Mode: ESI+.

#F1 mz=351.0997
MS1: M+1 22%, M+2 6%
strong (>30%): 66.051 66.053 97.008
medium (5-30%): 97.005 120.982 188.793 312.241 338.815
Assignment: Ion formula C19H20KO4+; adduct and structure open. Another ion of the same compound would help confirm this. Some main peaks are unassigned, so the spectrum may be mixed. Eluted at 32.7 min. Energy setting: 27.5.

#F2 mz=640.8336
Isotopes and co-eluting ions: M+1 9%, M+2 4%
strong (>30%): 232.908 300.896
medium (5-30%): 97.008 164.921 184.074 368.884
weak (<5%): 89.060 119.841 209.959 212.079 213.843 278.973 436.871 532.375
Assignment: Likely inorganic or metal-containing ion. (p = 0.80). Eluted at 32.7 min. Energy setting: 27.5.

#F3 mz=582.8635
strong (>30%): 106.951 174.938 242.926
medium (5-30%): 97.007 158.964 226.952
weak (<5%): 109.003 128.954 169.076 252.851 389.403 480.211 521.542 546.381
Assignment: Likely inorganic or metal-containing ion. (p = 0.80). Eluted at 32.7 min. Energy setting: 27.5.

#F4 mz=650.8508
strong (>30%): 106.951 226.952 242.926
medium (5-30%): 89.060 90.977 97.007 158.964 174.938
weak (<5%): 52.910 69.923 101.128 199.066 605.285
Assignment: Likely inorganic or metal-containing ion. (p = 0.80). Eluted at 32.7 min. Energy setting: 27.5.

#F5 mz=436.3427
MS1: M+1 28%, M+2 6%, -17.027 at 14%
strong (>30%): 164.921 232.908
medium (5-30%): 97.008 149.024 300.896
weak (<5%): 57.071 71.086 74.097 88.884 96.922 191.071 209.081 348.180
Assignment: Best ion formula, uncertain: C26H46NO4+. Some main peaks are unassigned, so the spectrum may be mixed. Eluted at 32.8 min. Energy setting: 27.5.

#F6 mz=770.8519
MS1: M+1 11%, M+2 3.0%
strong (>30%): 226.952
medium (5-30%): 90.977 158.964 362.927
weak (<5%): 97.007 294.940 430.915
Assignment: Probably not a sample metabolite as such: salt cluster ion, C11H11O22Na12+. This scan alone may not settle the call. (p = 0.83). Eluted at 32.8 min. Energy setting: 27.5.

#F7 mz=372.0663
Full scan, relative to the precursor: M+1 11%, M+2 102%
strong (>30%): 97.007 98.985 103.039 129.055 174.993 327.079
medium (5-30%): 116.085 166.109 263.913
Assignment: Low-mass fragments fit 166.109 C7H12N5+, 129.055 C6H9O3+, 103.039 C4H7O3+. Eluted at 32.8 min. Energy setting: 27.5.

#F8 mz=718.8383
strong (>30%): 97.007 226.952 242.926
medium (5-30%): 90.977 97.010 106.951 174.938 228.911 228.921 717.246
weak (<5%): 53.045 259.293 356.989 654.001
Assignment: Probably not a sample metabolite as such: salt cluster ion, C10H10O20Na10K+. (p = 0.83). Eluted at 32.8 min. Energy setting: 27.5.

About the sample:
Source: Homo sapiens
Acquired on: Thermo Q Exactive Orbitrap
Method: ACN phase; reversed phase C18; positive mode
Strain: TERT-hWA
Time: day 0
Treatment: adipogenic differentiation cocktail
Extract: ACN phase
Material: Adipocyte spheroids
Data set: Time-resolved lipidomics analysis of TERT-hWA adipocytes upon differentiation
